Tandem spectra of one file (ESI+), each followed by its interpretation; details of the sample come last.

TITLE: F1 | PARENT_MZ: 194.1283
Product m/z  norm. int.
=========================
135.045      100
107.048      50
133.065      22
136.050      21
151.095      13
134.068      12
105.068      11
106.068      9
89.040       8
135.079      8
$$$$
Ion formula C10H16N3O+; adduct and structure open. A better scan would help confirm this. Eluted at 303 s.

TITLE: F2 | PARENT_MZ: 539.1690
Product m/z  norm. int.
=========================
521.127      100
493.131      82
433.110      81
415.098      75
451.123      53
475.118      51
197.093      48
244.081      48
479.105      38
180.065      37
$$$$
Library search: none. No formula scored well. Eluted at 322 s.

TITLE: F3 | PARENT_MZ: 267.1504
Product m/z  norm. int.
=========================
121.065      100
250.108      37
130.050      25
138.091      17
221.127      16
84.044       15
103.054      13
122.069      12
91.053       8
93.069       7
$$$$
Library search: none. Candidate ion formulas, none certain: C12H19N4O3+ (score 0.17, explains 93%); C9H23N4O3S+ (score 0.09, explains 80%). Eluted at 348 s.

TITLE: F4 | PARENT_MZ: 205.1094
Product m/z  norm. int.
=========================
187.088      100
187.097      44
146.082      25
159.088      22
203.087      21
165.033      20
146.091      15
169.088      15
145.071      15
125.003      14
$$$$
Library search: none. No formula scored well. Neutral losses: H2O to 187.097, 2 H2O to 169.088. Eluted at 342 s.

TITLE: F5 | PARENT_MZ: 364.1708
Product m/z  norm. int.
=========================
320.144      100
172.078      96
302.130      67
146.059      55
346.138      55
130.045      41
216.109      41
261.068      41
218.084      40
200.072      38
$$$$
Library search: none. Candidate ion formulas, none certain: C18H26N3O3S+ (score 0.11, explains 95%). Eluted at 387 s.

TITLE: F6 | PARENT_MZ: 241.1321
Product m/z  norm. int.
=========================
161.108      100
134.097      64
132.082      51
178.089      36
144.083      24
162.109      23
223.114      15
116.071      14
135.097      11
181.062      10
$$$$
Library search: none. Candidate ion formulas, none certain: C10H17N4O3+ (score 0.33, explains 69%). Fragments with one fitting formula: 116.071 C5H10NO2+. Eluted at 328 s.

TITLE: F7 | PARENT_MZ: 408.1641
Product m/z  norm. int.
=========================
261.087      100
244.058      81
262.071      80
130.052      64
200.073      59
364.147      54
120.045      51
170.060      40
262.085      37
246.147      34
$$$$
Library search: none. Candidate ion formulas, none certain: C19H26N3O5S+ (score 0.12, explains 96%). Eluted at 345 s.

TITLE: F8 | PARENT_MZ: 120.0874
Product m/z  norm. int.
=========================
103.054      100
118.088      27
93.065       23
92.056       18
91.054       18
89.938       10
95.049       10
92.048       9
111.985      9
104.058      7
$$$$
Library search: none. No formula scored well. Neutral losses: C2H4 to 92.056. Eluted at 289 s.

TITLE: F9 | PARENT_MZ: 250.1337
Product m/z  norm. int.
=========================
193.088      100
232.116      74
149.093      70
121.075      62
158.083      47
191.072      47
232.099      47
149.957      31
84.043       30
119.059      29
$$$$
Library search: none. No formula scored well. Eluted at 305 s.

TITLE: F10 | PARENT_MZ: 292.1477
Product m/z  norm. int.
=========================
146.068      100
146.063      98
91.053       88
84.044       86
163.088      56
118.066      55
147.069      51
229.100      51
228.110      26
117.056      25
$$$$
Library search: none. No formula scored well. Eluted at 354 s.

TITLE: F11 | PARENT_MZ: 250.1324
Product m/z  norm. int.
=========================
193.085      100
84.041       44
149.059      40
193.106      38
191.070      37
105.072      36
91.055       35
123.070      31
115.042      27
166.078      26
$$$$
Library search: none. No formula scored well. Eluted at 356 s.

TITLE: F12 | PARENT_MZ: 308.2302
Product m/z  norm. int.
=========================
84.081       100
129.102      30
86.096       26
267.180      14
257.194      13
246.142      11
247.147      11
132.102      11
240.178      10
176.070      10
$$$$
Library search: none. No formula scored well. Fragments with one fitting formula: 86.096 C5H12N+, 84.081 C5H10N+. Eluted at 365 s.

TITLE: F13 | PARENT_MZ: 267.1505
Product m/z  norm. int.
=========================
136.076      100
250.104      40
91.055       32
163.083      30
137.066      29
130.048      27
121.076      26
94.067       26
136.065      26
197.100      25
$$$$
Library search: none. No formula scored well. Fragments with one fitting formula: 94.067 C6H8N+. Eluted at 324 s.

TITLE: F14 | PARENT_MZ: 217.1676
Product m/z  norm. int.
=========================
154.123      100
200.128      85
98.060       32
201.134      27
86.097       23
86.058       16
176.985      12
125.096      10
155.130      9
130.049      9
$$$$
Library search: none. Candidate ion formulas, none certain: C9H21N4O2+ (score 0.14, explains 76%). Fragments with one fitting formula: 86.097 C5H12N+. Eluted at 378 s.

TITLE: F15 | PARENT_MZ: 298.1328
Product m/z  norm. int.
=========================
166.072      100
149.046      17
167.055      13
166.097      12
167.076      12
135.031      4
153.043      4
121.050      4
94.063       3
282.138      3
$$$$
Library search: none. No formula scored well. Eluted at 315 s.
